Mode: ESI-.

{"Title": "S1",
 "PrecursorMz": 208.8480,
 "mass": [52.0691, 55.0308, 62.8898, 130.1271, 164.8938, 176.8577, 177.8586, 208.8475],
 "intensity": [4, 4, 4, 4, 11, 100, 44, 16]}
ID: Likely inorganic or metal-containing ion. (p = 0.80). RT = 26.3 min CE 21.5.

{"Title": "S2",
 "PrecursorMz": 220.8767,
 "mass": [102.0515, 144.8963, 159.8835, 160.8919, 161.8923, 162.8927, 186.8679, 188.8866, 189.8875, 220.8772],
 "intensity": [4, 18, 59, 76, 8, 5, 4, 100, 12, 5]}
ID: Likely inorganic or metal-containing ion. (p = 0.80). RT = 26.3 min CE 21.5.

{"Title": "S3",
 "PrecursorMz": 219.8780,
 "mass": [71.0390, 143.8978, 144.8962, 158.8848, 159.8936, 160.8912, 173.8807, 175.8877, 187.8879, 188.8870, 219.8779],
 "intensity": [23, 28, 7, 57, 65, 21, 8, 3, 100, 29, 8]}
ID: Likely inorganic or metal-containing ion. (p = 0.80). RT = 26.3 min CE 21.5.

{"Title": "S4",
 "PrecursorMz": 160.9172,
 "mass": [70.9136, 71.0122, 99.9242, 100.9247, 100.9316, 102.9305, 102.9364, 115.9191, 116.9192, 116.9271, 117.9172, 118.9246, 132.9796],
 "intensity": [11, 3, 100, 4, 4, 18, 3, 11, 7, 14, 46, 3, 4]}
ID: Likely inorganic or metal-containing ion. (p = 0.80) The spectrum may be mixed. RT = 26.3 min CE 21.5.

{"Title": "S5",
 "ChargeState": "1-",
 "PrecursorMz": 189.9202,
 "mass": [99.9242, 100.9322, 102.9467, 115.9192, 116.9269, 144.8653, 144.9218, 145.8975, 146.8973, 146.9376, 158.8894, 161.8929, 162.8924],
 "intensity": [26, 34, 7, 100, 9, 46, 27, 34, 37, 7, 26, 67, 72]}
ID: Likely inorganic or metal-containing ion. (p = 0.80). RT = 26.3 min CE 21.5.

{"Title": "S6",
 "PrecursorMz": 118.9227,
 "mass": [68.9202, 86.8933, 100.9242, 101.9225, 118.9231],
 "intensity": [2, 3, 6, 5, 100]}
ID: Likely inorganic or metal-containing ion. (p = 0.65) The spectrum may be mixed. RT = 26.3 min CE 21.5.

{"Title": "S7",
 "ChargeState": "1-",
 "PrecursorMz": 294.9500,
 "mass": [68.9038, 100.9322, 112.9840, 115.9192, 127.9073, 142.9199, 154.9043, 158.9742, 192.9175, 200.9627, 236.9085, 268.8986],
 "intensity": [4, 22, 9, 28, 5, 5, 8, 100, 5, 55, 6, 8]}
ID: Likely inorganic or metal-containing ion. (p = 0.80). RT = 26.3 min CE 21.5.

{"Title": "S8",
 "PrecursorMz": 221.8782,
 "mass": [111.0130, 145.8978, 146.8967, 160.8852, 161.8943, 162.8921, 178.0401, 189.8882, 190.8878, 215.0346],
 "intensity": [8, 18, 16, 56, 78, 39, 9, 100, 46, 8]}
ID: Likely inorganic or metal-containing ion. (p = 0.80). RT = 26.3 min CE 21.5.

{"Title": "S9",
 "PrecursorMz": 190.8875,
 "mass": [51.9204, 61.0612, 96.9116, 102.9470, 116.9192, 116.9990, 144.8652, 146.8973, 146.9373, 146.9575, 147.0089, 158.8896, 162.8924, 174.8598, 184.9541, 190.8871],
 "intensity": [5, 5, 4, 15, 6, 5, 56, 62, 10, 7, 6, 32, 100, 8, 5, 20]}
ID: Likely inorganic or metal-containing ion. (p = 0.80) The spectrum may be mixed. RT = 26.3 min CE 21.5.

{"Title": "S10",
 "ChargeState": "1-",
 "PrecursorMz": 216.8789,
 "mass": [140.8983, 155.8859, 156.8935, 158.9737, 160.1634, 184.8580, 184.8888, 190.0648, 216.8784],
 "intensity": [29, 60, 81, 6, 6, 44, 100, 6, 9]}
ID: Likely inorganic or metal-containing ion. (p = 0.80). RT = 26.3 min CE 21.5.

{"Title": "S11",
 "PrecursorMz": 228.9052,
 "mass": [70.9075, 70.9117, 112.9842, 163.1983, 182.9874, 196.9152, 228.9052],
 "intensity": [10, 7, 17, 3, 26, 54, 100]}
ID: Likely inorganic or metal-containing ion. (p = 0.80). RT = 26.3 min CE 21.5.

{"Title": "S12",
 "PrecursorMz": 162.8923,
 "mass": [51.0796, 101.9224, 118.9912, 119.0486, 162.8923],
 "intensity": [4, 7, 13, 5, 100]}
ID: Likely inorganic or metal-containing ion. A better scan would help confirm this. (p = 0.78). RT = 26.3 min CE 21.5.

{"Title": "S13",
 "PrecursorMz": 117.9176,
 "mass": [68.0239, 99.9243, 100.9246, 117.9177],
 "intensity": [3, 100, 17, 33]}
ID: Likely inorganic or metal-containing ion. A better scan would help confirm this. (p = 0.78) The spectrum may be mixed. RT = 26.3 min CE 21.5.

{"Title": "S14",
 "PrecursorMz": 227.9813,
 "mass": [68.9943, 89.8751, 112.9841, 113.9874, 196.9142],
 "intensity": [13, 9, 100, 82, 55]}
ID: Likely inorganic or metal-containing ion. (p = 0.80). RT = 26.3 min CE 21.5.

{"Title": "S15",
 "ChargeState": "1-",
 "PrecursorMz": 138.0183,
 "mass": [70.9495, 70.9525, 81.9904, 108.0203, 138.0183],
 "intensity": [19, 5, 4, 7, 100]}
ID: Likely inorganic or metal-containing ion. (p = 0.80). RT = 26.3 min CE 21.5.

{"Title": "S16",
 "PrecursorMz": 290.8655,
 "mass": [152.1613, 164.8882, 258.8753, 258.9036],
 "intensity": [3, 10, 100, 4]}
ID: Likely inorganic or metal-containing ion. A better scan would help confirm this. (p = 0.78). RT = 26.3 min CE 21.5.

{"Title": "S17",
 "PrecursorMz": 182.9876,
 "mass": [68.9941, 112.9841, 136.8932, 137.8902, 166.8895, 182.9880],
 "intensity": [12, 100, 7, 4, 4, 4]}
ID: Likely inorganic or metal-containing ion. A better scan would help confirm this. (p = 0.78). RT = 26.3 min CE 21.5.

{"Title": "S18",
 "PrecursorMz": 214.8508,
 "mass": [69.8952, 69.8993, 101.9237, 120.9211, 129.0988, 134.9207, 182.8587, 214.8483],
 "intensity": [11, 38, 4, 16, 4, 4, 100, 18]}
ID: Likely inorganic or metal-containing ion. (p = 0.65) The spectrum may be mixed. RT = 26.3 min CE 21.5.

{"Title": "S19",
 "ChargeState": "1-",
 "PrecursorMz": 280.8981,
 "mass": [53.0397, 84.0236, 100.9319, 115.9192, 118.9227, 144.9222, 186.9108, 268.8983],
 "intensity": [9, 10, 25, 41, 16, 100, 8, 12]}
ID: Likely inorganic or metal-containing ion. (p = 0.80). RT = 26.3 min CE 21.5.

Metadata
Sample origin: Solanum lycopersicum
Acquired on: Thermo Q Exactive Plus Orbitrap
Preparation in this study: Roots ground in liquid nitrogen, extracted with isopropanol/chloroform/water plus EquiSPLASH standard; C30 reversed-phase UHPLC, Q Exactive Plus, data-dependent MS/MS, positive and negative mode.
Material: roots
Extract: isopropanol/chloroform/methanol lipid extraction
Strain: Moneymaker
Treatment: hypoxia (48 h waterlogging)
Method: C30 reversed phase, negative mode
Project: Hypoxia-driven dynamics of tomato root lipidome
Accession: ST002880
